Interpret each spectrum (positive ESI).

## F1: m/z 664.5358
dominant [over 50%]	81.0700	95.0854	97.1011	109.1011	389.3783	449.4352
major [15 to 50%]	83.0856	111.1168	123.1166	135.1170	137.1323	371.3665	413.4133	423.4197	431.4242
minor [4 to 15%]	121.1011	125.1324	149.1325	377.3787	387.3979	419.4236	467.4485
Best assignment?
Tentative composition C36H74NO9+. This ion alone may not settle the call. RT = 396 s.
Fragment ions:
- m/z 467.4485 C33H57N+•
- m/z 423.4197 C28H55O2+
- m/z 149.1325 C11H17+
- m/z 137.1323 C10H17+
- m/z 135.1170 C10H15+
- m/z 125.1324 C9H17+
- m/z 123.1166 C9H15+
- m/z 121.1011 C9H13+
- m/z 111.1168 C8H15+
- m/z 109.1011 C8H13+
- m/z 97.1011 C7H13+
- m/z 95.0854 C7H11+
- m/z 83.0856 C6H11+
- m/z 81.0700 C6H9+

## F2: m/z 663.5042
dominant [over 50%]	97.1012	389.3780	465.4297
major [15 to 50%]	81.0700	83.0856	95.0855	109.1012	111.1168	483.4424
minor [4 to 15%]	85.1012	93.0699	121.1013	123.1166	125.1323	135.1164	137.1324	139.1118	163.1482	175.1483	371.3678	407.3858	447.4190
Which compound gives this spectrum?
Precursor loses C6H12O6 to 483.4424. Fragments with one fitting formula: 163.1482 C12H19+, 137.1324 C10H17+, 135.1164 C10H15+, 125.1323 C9H17+, 123.1166 C9H15+, 121.1013 C9H13+, 111.1168 C8H15+, 109.1012 C8H13+, 97.1012 C7H13+, 95.0855 C7H11+, 93.0699 C7H9+, 85.1012 C6H13+, 83.0856 C6H11+, 81.0700 C6H9+. Tentative formulas, best first: C35H72N2O7P+ 0.10. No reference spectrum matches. RT = 400 s

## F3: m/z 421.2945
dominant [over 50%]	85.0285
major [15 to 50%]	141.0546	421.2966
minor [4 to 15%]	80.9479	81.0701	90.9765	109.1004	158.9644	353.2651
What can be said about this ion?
Tentative composition C25H41O5+. This ion alone may not settle the call. RT = 401 s.
Fragment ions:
- m/z 421.2966 precursor
- m/z 141.0546 C7H9O3+
- m/z 109.1004 C8H13+
- m/z 85.0285 C4H5O2+
- m/z 81.0701 C6H9+

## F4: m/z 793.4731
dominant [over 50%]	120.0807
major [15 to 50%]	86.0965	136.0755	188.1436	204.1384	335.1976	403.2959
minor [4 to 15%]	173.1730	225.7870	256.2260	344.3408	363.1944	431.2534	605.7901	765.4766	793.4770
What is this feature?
Precursor loses CO to 765.4766. Fragments with one fitting formula: 136.0755 C8H10NO+, 120.0807 C8H10N+, 86.0965 C5H12N+. No formula scored well. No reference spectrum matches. RT = 402 s

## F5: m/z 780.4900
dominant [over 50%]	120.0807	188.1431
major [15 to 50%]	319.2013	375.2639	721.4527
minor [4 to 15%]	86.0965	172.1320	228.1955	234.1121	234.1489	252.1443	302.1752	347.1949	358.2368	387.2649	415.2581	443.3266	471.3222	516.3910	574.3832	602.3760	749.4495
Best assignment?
Fragments with one fitting formula: 120.0807 C8H10N+, 86.0965 C5H12N+. No formula scored well. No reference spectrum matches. RT = 414 s

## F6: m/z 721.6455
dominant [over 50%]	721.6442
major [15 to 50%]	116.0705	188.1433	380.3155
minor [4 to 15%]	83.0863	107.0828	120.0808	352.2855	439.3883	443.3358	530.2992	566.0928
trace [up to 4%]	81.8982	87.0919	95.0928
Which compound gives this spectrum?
Tentative formulas, best first: C44H85N2O5+ 0.76. If C44H85N2O5+: peaks explained: 439.3883 C26H51N2O3+, 380.3155 C23H42NO3+, 352.2855 C21H38NO3+, 188.1433 C13H18N+, 120.0808 C8H10N+, 116.0705 C5H10NO2+, 87.0919 C4H11N2+, 83.0863 C6H11+. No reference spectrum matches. RT = 415 s

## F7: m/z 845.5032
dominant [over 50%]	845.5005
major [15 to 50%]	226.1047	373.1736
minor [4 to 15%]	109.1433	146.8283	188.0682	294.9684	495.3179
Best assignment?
Tentative composition C46H70N4NaO9+. This ion alone may not settle the call. RT = 425 s.
Fragment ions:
- m/z 845.5005 precursor
- m/z 373.1736 C18H26N2NaO5+
- m/z 226.1047 C9H17NNaO4+
- m/z 188.0682 C9H11NNaO2+

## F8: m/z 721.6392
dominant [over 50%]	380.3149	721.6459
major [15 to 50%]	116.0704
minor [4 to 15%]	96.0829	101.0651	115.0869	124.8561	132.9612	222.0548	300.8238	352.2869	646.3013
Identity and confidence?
Fragments with one fitting formula: 116.0704 C5H10NO2+, 115.0869 C5H11N2O+. No formula scored well. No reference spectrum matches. RT = 465 s

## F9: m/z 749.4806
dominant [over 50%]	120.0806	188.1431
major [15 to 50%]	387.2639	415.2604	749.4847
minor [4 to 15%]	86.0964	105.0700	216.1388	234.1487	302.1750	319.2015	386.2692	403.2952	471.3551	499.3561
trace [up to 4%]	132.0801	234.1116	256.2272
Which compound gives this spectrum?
Fragments with one fitting formula: 120.0806 C8H10N+, 105.0700 C8H9+, 86.0964 C5H12N+. No formula scored well. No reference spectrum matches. RT = 467 s

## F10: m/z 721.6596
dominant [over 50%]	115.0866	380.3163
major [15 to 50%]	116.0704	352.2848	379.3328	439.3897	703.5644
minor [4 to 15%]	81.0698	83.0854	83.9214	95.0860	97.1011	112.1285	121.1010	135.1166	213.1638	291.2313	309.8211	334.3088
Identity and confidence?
Fragments with one fitting formula: 135.1166 C10H15+, 121.1010 C9H13+, 116.0704 C5H10NO2+, 115.0866 C5H11N2O+, 97.1011 C7H13+, 95.0860 C7H11+, 83.0854 C6H11+, 81.0698 C6H9+. No formula scored well. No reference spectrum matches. RT = 481 s

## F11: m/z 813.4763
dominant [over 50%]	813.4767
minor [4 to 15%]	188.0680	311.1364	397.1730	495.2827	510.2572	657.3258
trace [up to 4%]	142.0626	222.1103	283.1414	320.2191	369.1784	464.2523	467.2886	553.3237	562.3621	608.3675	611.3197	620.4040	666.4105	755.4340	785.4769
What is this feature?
Tentative composition C45H66N4NaO8+. This ion alone may not settle the call. RT = 492 s.
Fragment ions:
- m/z 813.4767 precursor
- m/z 755.4340 C42H60N4NaO7+
- m/z 657.3258 C35H46N4NaO7+
- m/z 611.3197 C34H44N4NaO5+
- m/z 510.2572 C26H37N3NaO6+
- m/z 369.1784 C19H26N2NaO4+
- m/z 311.1364 C16H20N2NaO3+
- m/z 283.1414 C15H20N2NaO2+
- m/z 222.1103 C10H17NNaO3+
- m/z 188.0680 C9H11NNaO2+
- m/z 142.0626 C8H9NNa+

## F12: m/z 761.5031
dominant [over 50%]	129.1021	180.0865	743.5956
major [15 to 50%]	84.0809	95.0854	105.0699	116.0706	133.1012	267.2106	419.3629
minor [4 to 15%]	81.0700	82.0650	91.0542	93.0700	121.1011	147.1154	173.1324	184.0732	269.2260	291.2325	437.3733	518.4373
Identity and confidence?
Fragments with one fitting formula: 173.1324 C13H17+, 133.1012 C10H13+, 129.1021 C6H13N2O+, 121.1011 C9H13+, 116.0706 C5H10NO2+, 105.0699 C8H9+, 95.0854 C7H11+, 93.0700 C7H9+, 91.0542 C7H7+, 84.0809 C5H10N+, 82.0650 C5H8N+, 81.0700 C6H9+. No formula scored well. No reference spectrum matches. RT = 498 s

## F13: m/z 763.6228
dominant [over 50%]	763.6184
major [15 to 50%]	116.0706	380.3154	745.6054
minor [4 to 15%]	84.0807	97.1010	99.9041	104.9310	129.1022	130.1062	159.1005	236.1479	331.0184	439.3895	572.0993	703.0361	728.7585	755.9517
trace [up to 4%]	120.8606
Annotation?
Fragments with one fitting formula: 129.1022 C6H13N2O+, 116.0706 C5H10NO2+, 97.1010 C7H13+, 84.0807 C5H10N+. No formula scored well. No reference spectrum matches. RT = 499 s

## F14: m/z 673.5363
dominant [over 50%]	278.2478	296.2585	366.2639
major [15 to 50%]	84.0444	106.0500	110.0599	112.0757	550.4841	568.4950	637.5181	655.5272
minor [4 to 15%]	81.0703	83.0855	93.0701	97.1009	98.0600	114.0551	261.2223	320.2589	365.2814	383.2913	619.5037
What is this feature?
Likely formula C37H72N2O8 ([M+H]+, ion C37H73N2O8+). RT = 507 s.
Fragment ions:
- m/z 655.5272 C37H71N2O7+
- m/z 619.5037 C37H67N2O5+
- m/z 568.4950 C34H66NO5+
- m/z 550.4841 C34H64NO4+
- m/z 383.2913 C21H39N2O4+
- m/z 366.2639 C21H36NO4+
- m/z 320.2589 C20H34NO2+
- m/z 296.2585 C18H34NO2+
- m/z 278.2478 C18H32NO+
- m/z 261.2223 C18H29O+
- m/z 114.0551 C5H8NO2+
- m/z 112.0757 C6H10NO+
- m/z 110.0599 C6H8NO+
- m/z 106.0500 C3H8NO3+
- m/z 98.0600 C5H8NO+
- m/z 97.1009 C7H13+
- m/z 93.0701 C7H9+
- m/z 84.0444 C4H6NO+
- m/z 83.0855 C6H11+
- m/z 81.0703 C6H9+

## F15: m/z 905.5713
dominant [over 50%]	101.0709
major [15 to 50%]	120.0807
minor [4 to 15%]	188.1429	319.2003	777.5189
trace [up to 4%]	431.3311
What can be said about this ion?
Fragments with one fitting formula: 120.0807 C8H10N+, 101.0709 C4H9N2O+. No formula scored well. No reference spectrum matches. RT = 518 s

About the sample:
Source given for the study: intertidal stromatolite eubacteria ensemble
Instrument: Q Exactive
Preparation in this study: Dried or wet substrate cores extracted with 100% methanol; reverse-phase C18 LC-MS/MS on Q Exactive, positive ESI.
Time: day 1
Extract: methanol (100%)
Core depth: middle
Setting: Middle of pool
Material: stromatolite substrate core
Method: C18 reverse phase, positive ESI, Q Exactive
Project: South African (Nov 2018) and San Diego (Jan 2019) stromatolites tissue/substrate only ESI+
